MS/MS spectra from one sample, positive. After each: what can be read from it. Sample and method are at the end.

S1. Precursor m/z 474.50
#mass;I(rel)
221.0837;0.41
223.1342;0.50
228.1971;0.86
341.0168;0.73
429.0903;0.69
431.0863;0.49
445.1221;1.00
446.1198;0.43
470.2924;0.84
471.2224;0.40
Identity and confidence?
Reads as siloxane background ion. This scan alone may not settle the call. tR 812 s.

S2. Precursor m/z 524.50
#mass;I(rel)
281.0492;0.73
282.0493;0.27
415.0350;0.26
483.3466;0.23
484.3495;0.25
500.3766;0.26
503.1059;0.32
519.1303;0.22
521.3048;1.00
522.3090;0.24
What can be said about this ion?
Reads as siloxane background ion. This scan alone may not settle the call. tR 812 s.

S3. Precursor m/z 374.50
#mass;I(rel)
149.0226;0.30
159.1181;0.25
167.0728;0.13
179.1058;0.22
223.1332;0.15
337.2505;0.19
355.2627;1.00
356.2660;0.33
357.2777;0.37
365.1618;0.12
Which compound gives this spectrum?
Reads as siloxane background ion. This scan alone may not settle the call. tR 813 s.

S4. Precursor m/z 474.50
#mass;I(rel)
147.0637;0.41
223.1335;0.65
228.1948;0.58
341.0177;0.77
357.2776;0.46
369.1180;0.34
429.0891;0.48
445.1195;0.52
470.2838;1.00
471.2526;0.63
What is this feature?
Reads as siloxane background ion. This scan alone may not settle the call. tR 813 s.

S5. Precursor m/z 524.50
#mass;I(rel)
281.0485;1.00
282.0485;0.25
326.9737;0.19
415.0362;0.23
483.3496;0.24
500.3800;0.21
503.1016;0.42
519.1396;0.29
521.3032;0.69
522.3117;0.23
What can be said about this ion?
Reads as siloxane background ion. This scan alone may not settle the call. tR 813 s.

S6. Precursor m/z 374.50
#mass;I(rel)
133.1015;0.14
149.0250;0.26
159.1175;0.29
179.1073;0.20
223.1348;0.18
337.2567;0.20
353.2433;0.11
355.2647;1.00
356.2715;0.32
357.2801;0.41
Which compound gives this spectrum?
Reads as siloxane background ion. This scan alone may not settle the call. tR 814 s.

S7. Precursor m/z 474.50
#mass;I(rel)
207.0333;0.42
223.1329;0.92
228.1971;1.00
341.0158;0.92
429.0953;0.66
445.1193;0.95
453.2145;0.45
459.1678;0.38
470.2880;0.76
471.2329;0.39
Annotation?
Reads as siloxane background ion. This scan alone may not settle the call. tR 814 s.

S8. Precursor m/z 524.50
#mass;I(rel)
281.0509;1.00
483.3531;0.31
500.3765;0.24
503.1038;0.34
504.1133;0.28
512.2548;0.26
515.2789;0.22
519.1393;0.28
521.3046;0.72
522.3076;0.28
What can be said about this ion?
Reads as siloxane background ion. This scan alone may not settle the call. tR 814 s.

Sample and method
Source: Homo sapiens
MS platform: TripleTOF 5600+
Study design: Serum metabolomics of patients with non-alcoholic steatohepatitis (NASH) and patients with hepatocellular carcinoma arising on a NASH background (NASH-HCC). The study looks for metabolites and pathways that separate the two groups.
Method: SWATH positive mode
Clinical group: NASH without carcinoma
Material: serum
Study: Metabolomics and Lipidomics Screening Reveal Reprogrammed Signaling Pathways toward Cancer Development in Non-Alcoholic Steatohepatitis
